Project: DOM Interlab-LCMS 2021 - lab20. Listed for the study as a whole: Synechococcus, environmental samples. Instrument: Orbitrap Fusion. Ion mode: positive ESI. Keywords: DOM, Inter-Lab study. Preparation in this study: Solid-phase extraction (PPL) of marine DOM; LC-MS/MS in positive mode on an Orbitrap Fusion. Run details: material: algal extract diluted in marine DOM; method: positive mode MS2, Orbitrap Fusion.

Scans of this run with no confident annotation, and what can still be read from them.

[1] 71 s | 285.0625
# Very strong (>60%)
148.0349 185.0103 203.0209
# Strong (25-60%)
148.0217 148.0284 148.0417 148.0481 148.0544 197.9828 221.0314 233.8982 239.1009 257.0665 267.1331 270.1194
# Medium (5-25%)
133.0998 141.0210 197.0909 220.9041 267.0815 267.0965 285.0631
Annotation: Neutral losses: CO to 257.0665. Small ions: 133.0998 C10H13+. No confident formula. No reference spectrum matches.

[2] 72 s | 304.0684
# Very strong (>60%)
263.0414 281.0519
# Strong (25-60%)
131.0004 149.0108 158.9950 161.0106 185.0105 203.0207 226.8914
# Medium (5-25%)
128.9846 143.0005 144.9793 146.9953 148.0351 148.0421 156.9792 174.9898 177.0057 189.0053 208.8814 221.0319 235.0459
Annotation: Likely metal adduct ion. (p = 0.51)

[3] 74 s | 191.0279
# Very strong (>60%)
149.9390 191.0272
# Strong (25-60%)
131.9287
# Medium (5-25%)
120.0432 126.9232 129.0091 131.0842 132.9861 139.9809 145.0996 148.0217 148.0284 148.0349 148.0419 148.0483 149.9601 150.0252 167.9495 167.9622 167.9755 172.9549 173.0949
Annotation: No confident formula. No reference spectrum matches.

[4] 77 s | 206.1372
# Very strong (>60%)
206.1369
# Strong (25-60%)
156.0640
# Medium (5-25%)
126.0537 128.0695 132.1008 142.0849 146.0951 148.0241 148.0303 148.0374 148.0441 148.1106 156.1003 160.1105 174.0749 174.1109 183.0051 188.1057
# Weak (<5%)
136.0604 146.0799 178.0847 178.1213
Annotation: Likely formula C9H19NO4 ([M+H]+, ion C9H20NO4+).

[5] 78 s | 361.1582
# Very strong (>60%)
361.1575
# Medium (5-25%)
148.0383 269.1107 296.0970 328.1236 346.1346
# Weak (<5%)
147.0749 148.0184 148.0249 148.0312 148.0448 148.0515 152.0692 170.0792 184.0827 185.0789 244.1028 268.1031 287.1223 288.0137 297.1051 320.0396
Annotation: Likely formula C15H24N2O8 ([M+H]+, ion C15H25N2O8+). This scan alone may not settle the call. (p = 0.89).
Peak formulas, by exact mass: 147.0749: C5H11N2O3+; 148.0249: C7H4N2O2+•; 148.0383: C8H6NO2+; 148.0515: C9H8O2+•; 152.0692: C8H10NO2+; 170.0792: C8H12NO3+ (C7H13NO5 lost); 184.0827: C8H12N2O3+•; 185.0789: C9H13O4+ (C6H12N2O4 lost); 244.1028: C10H16N2O5+•; 268.1031: C12H16N2O5+•; 269.1107: C12H17N2O5+ (C3H8O3 lost); 287.1223: C12H19N2O6+ (C3H6O2 lost); 296.0970: C13H16N2O6+•; 297.1051: C13H17N2O6+ (C2H8O2 lost); 328.1236: C14H20N2O7+•; 346.1346: C14H22N2O8+•; 361.1575: C15H25N2O8+ (precursor)

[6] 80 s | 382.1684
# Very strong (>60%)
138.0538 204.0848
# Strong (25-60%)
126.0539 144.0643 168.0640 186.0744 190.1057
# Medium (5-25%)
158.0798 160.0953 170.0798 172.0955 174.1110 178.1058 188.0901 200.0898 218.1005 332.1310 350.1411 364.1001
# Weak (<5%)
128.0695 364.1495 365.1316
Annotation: [M+H]+ of C15H27NO10; a weak lead is alpha-Fucp-(1->3)-GlcpNAcOMe, COC1OC(CO)C(O)C(OC2OC(C)C(O)C(O)C2O)C1NC(C)=O or something close to it. Class: Organooxygen compounds. (p = 0.51).
Peak formulas, by exact mass: 126.0539: C6H8NO2+; 128.0695: C6H10NO2+; 138.0538: C7H8NO2+; 144.0643: C6H10NO3+; 158.0798: C7H12NO3+; 160.0953: C7H14NO3+; 168.0640: C8H10NO3+; 170.0798: C8H12NO3+; 172.0955: C8H14NO3+; 174.1110: C8H16NO3+; 178.1058: C7H16NO4+; 186.0744: C8H12NO4+ (C7H16O6 lost); 188.0901: C8H14NO4+ (C7H14O6 lost); 190.1057: C8H16NO4+ (C7H12O6 lost); 200.0898: C9H14NO4+ (C6H14O6 lost); 204.0848: C8H14NO5+ (C7H14O5 lost); 218.1005: C9H16NO5+ (C6H12O5 lost); 332.1310: C14H22NO8+ (CH6O2 lost); 350.1411: C14H24NO9+ (CH4O lost)
Structure candidates for C15H27NO10 [M+H]+, most likely first: alpha-Fucp-(1->3)-GlcpNAcOMe, COC1OC(CO)C(O)C(OC2OC(C)C(O)C(O)C2O)C1NC(C)=O (0.14); COC1OC(CO)C(OC2OC(C)C(O)C(O)C2O)C(O)C1NC(C)=O (0.04); COC1OC(COC2OC(C)C(O)C(O)C2O)C(O)C(O)C1NC(C)=O (0.03); something else (0.79)

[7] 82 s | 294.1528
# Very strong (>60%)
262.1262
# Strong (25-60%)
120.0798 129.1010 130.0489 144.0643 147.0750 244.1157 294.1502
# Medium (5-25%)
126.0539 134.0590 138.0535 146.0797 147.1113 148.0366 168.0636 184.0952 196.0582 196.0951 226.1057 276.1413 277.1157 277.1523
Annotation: Likely formula C12H23NO7 ([M+H]+, ion C12H24NO7+). (p = 0.86).
Peak formulas, by exact mass: 120.0798: C8H10N+ (C4H14O7 lost); 126.0539: C6H8NO2+ (C6H16O5 lost); 130.0489: C5H8NO3+ (C7H16O4 lost); 134.0590: C8H8NO+ (C4H16O6 lost); 138.0535: C7H8NO2+ (C5H16O5 lost); 144.0643: C6H10NO3+ (C6H14O4 lost); 146.0797: C6H12NO3+ (C6H12O4 lost); 184.0952: C9H14NO3+ (C3H10O4 lost); 196.0582: C9H10NO4+ (C3H14O3 lost); 196.0951: C10H14NO3+ (C2H10O4 lost); 226.1057: C11H16NO4+ (CH8O3 lost); 244.1157: C11H18NO5+ (CH6O2 lost); 262.1262: C11H20NO6+ (CH4O lost); 276.1413: C12H22NO6+ (H2O lost); 294.1502: C12H24NO7+ (precursor)

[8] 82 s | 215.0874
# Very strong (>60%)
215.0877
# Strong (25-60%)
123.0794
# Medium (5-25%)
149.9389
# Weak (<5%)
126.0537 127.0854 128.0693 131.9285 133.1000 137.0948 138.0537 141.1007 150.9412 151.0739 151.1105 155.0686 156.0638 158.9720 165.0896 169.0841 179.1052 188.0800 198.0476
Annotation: Small ions: 156.0638 C7H10NO3+, 141.1007 C7H13N2O+, 138.0537 C7H8NO2+. No confident formula. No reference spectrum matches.

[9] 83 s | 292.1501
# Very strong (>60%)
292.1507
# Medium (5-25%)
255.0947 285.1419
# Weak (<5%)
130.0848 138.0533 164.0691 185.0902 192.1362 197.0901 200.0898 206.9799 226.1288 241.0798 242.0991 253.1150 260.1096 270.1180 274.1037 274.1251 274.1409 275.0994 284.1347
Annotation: Small ions: 130.0848 C6H12NO2+. No confident formula. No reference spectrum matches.

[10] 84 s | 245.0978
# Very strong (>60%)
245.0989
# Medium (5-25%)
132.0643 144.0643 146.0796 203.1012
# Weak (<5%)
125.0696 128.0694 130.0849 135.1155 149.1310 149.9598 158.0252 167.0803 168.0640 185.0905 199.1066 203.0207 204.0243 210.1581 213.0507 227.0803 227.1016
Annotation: Small ions: 168.0640 C8H10NO3+, 167.0803 C8H11N2O2+, 128.0694 C6H10NO2+, 125.0696 C6H9N2O+. No confident formula. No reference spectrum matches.

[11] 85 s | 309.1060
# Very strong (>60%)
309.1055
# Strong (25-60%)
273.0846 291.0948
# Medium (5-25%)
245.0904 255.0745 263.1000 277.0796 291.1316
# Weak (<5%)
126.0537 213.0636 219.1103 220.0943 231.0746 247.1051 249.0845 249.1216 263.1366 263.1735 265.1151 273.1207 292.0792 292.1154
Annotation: Likely formula C14H16N2O6 ([M+H]+, ion C14H17N2O6+). (p = 0.85).
Peak formulas, by exact mass: 126.0537: C6H8NO2+ (C8H9NO4 lost); 213.0636: C12H9N2O2+ (C2H8O4 lost); 219.1103: C12H15N2O2+ (C2H2O4 lost); 220.0943: C12H14NO3+ (C2H3NO3 lost); 231.0746: C12H11N2O3+ (C2H6O3 lost); 245.0904: C13H13N2O3+ (CH2O2 + H2O lost); 247.1051: C13H15N2O3+ (CH2O3 lost); 249.0845: C12H13N2O4+ (C2H4O2 lost); 255.0745: C14H11N2O3+ (3 H2O lost); 263.1000: C13H15N2O4+ (CH2O2 lost); 265.1151: C13H17N2O4+ (CO2 lost); 273.0846: C14H13N2O4+ (2 H2O lost); 277.0796: C13H13N2O5+ (CH4O lost); 291.0948: C14H15N2O5+ (H2O lost); 292.0792: C14H14NO6+ (NH3 lost); 309.1055: C14H17N2O6+ (precursor)

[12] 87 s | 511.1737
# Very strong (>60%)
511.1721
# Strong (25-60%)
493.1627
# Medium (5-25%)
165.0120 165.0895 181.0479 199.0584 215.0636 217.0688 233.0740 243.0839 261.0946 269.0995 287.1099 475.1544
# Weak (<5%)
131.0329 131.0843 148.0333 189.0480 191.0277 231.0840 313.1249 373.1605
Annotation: Neutral losses: H2O to 493.1627. Small ions: 131.0843 C10H11+, 131.0329 C5H7O4+. No confident formula. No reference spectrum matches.

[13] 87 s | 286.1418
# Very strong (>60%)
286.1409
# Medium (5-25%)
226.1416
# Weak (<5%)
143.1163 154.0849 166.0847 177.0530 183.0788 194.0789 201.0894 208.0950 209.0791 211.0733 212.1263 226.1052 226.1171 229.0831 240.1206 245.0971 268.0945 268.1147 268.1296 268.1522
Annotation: Likely formula C17H19NO3 ([M+H]+, ion C17H20NO3+).

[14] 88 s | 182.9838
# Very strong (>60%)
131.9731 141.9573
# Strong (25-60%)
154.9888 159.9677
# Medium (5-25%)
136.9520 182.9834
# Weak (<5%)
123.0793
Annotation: Likely inorganic or metal-containing ion. (p = 0.80)

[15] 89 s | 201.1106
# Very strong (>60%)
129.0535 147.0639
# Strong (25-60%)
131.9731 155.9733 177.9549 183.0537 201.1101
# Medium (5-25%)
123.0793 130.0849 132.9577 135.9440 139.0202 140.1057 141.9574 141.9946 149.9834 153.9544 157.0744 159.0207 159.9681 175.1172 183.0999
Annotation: Likely formula C10H16O4 ([M+H]+, ion C10H17O4+). (p = 0.82).
Peak formulas, by exact mass: 123.0793: C8H11O+ (C2H6O3 lost); 129.0535: C6H9O3+ (C4H8O lost); 147.0639: C6H11O4+ (C4H6 lost); 183.0999: C10H15O3+ (H2O lost); 201.1101: C10H17O4+ (precursor)

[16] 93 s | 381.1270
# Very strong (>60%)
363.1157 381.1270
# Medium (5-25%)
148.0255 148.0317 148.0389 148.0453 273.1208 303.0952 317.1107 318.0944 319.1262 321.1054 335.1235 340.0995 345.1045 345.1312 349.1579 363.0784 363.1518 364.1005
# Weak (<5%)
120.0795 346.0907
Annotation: Tentative composition C17H21N2O8+. This scan alone may not settle the call. (p = 0.84).
Peak formulas, by exact mass: 120.0795: C8H10N+; 148.0255: C7H4N2O2+•; 148.0389: C8H6NO2+; 273.1208: C15H17N2O3+ (C2H4O5 lost); 303.0952: C15H15N2O5+ (C2H6O3 lost); 317.1107: C16H17N2O5+ (CH2O2 + H2O lost); 318.0944: C16H16NO6+ (CH5NO2 lost); 319.1262: C16H19N2O5+ (CH2O3 lost); 321.1054: C15H17N2O6+ (C2H4O2 lost); 340.0995: C15H18NO8+ (C2H3N lost); 345.1045: C17H17N2O6+ (2 H2O lost); 363.1157: C17H19N2O7+ (H2O lost); 364.1005: C17H18NO8+ (NH3 lost); 381.1270: C17H21N2O8+ (precursor)

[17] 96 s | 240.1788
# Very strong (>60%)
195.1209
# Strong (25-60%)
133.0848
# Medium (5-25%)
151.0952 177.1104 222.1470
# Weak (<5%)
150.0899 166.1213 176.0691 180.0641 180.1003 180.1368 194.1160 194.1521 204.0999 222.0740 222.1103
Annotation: Neutral losses: C2H7N to 195.1209. Small ions: 151.0952 C6H15O4+. No confident formula. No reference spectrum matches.

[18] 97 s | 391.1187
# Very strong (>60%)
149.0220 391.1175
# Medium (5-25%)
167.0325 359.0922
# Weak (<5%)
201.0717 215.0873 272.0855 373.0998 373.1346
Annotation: Likely formula C14H24O11 ([M+Na]+, ion C14H24NaO11+). Another ion of the same compound would help confirm this. (p = 0.85).
Peak formulas, by exact mass: 149.0220: C8H5O3+; 167.0325: C8H7O4+; 215.0873: C8H16NaO5+ (C6H8O6 lost); 359.0922: C13H20NaO10+ (CH4O lost); 391.1175: C14H24NaO11+ (precursor)

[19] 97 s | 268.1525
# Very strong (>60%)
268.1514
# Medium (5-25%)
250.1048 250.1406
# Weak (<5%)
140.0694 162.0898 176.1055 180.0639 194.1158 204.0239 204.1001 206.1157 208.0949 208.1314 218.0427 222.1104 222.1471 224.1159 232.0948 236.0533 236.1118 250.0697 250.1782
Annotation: The ion is C14H22NO4+.

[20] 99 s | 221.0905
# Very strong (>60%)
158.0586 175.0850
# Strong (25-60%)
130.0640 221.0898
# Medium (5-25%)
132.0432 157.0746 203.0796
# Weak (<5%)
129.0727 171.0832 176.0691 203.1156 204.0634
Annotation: Tentatively Oxindolylalanine, NC(CC1C(=O)Nc2ccccc21)C(=O)O (C11H12N2O3, [M+H]+). Class: Indoles and derivatives. (p = 0.64).
Peak formulas, by exact mass: 130.0640: C9H8N+ (C2H5NO3 lost); 132.0432: C8H6NO+ (C3H7NO2 lost); 157.0746: C10H9N2+ (CH2O2 + H2O lost); 158.0586: C10H8NO+ (CH5NO2 lost); 175.0850: C10H11N2O+ (CH2O2 lost); 203.0796: C11H11N2O2+ (H2O lost); 221.0898: C11H13N2O3+ (precursor)
Structure candidates for C11H12N2O3 [M+H]+, most likely first: Oxindolylalanine, NC(CC1C(=O)Nc2ccccc21)C(=O)O (0.64); O=C(O)C1CC2c3ccccc3NOC2N1 (0.04); 2-(3-amino-2-oxo-3,4-dihydro-1H-quinolin-4-yl)acetic acid, NC1C(=O)Nc2ccccc2C1CC(=O)O (0.04); O=C(O)C1CC2(O)c3ccccc3NC2N1 (0.03); something else (0.25)

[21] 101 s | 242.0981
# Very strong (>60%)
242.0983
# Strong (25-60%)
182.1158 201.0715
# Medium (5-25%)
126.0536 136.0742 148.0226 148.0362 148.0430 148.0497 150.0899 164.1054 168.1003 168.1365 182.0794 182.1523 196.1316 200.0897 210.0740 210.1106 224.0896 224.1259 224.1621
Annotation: The ion is C9H17NNaO5+. Another ion of the same compound would help confirm this.

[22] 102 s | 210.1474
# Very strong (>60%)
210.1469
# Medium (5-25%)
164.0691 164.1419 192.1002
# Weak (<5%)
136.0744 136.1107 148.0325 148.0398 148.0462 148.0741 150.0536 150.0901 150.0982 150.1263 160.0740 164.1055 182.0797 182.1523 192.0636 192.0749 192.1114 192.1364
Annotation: Likely formula C12H19NO2 ([M+H]+, ion C12H20NO2+). (p = 0.80).
Peak formulas, by exact mass: 136.0744: C8H10NO+ (C4H10O lost); 136.1107: C9H14N+ (C3H6O2 lost); 148.0741: C9H10NO+ (C3H10O lost); 150.0901: C9H12NO+ (C3H8O lost); 150.1263: C10H16N+ (C2H4O2 lost); 164.1055: C10H14NO+ (C2H6O lost); 164.1419: C11H18N+ (CH2O2 lost); 182.1523: C11H20NO+ (CO lost); 192.1364: C12H18NO+ (H2O lost); 210.1469: C12H20NO2+ (precursor)
